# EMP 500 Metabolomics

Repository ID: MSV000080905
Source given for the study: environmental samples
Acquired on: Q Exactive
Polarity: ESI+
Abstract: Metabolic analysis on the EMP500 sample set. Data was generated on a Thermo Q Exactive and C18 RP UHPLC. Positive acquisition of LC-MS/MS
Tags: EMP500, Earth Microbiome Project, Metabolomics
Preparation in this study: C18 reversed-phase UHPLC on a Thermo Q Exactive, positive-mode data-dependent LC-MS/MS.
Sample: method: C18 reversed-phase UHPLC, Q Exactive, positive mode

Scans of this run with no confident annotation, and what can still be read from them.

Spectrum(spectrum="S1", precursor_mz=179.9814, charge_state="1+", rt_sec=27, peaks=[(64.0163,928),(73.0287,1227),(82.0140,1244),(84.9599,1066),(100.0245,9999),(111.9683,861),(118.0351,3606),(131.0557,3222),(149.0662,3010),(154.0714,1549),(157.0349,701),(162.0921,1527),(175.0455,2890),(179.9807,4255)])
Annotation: Neutral losses: SO3 to 100.0245. No confident formula. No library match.

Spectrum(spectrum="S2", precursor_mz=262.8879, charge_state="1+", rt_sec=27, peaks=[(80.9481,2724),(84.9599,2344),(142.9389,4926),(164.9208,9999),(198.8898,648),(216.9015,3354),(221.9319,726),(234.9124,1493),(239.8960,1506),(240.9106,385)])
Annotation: Reads as inorganic or metal-containing ion. Estimated probability 0.80.

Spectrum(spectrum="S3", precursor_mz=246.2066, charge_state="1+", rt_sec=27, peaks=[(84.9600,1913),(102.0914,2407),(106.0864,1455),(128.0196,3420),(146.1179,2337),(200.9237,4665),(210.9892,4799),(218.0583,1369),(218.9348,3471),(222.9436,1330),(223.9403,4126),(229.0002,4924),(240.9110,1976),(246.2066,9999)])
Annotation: Ion formula probably C13H28NO3+. A better scan would help confirm this. Some main peaks are unassigned, so the spectrum may be mixed.

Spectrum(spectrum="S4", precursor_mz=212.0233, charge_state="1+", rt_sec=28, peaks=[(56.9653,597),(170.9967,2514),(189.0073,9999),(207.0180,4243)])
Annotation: Reads as metal adduct ion. A better scan would help confirm this. Estimated probability 0.70.

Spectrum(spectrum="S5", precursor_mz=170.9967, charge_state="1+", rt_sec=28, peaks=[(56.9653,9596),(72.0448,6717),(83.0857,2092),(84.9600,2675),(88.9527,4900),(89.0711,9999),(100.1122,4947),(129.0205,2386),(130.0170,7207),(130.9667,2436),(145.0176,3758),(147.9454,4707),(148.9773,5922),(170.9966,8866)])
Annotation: Reads as inorganic or metal-containing ion. A better scan would help confirm this. Estimated probability 0.78.

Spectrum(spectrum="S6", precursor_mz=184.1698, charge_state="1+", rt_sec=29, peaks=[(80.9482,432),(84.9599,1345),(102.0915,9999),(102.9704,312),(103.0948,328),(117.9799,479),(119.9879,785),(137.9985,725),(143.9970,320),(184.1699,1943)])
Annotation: Likely formula C11H21NO ([M+H]+, ion C11H22NO+). Estimated probability 0.80.
Peak formulas, by exact mass: 184.1699: C11H22NO+ (precursor); 102.0915: C5H12NO+

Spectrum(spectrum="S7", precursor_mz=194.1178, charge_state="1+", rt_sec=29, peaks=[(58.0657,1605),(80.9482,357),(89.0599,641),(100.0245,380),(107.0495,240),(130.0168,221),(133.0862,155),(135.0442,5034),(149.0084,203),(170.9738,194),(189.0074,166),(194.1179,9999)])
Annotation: Likely formula C11H15NO2 ([M+H]+, ion C11H16NO2+). A better scan would help confirm this. Estimated probability 0.88.
Possible structures for C11H15NO2 [M+H]+ (probability): 0.19 Butyl 4-aminobenzoate, CCCCOC(=O)c1ccc(N)cc1; 0.03 CNC(C)Cc1cccc(C(=O)O)c1 (in silico); 0.03 CC(N)CCc1ccc2cc1OCO2; 0.75 not listed
Peak formulas, by exact mass: 194.1179: C11H16NO2+ (precursor); 135.0442: C8H7O2+; 107.0495: C7H7O+; 58.0657: C3H8N+

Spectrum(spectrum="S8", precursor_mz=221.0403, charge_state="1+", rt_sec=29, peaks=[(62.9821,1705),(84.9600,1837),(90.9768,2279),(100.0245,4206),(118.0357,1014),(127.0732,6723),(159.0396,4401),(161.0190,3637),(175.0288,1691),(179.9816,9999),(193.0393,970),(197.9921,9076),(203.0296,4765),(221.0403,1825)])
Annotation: Neutral losses: H2O to 203.0296, C2H4O2 to 161.0190. No confident formula. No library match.

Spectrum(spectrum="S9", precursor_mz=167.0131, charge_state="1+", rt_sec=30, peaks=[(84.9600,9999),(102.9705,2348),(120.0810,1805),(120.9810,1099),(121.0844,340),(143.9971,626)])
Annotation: Likely calcium adduct ion: CaC5H7N2O2+. Estimated probability 0.86.

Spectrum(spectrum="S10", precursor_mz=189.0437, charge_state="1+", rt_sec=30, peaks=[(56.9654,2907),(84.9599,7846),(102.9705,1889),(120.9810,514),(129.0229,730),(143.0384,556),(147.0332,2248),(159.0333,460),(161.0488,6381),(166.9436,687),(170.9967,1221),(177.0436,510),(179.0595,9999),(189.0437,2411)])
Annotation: Likely calcium adduct ion: CaC6H13O4+. Estimated probability 0.60.

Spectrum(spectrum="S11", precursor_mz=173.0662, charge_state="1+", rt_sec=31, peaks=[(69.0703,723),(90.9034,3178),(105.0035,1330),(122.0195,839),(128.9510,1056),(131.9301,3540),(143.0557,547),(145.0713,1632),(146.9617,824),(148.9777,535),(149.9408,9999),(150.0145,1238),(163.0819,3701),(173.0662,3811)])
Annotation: Neutral losses: CO to 145.0713, C5H8 to 105.0035. No confident formula. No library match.

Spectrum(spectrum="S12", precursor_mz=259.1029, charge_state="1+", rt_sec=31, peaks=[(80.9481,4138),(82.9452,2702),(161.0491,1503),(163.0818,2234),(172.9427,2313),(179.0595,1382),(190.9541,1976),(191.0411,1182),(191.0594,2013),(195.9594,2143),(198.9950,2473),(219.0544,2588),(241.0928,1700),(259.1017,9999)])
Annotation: Neutral losses: H2O to 241.0928, C5H8 to 191.0411. No confident formula. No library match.

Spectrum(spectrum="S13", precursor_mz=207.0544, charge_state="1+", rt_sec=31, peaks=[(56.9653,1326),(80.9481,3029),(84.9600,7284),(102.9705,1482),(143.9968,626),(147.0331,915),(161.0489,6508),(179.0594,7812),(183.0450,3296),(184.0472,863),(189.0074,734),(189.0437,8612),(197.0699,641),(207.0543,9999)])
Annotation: Likely calcium adduct ion: CaC6H15O5+. Estimated probability 0.88.

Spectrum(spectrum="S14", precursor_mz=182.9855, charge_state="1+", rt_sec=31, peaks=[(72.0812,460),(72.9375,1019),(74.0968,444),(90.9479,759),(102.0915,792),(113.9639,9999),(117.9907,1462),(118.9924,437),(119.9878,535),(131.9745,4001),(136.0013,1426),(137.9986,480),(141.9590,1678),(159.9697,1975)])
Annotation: Reads as inorganic or metal-containing ion. Estimated probability 0.80.

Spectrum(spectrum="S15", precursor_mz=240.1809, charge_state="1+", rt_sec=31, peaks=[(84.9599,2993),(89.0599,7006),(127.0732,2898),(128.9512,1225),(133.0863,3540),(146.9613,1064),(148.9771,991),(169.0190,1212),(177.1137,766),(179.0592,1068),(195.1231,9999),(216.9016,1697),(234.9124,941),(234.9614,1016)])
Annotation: Likely formula C10H22O5 ([M+NH4]+, ion C10H26NO5+). Likely class: Organooxygen compounds. A better scan would help confirm this. Estimated probability 0.88.
Possible structures for C10H22O5 [M+NH4]+ (probability): 0.39 3,6,9,12-Tetraoxatetradecan-1-ol, CCOCCOCCOCCOCCO; 0.61 not listed
Peak formulas, by exact mass: 195.1231: C8H19O5+; 89.0599: C4H9O2+
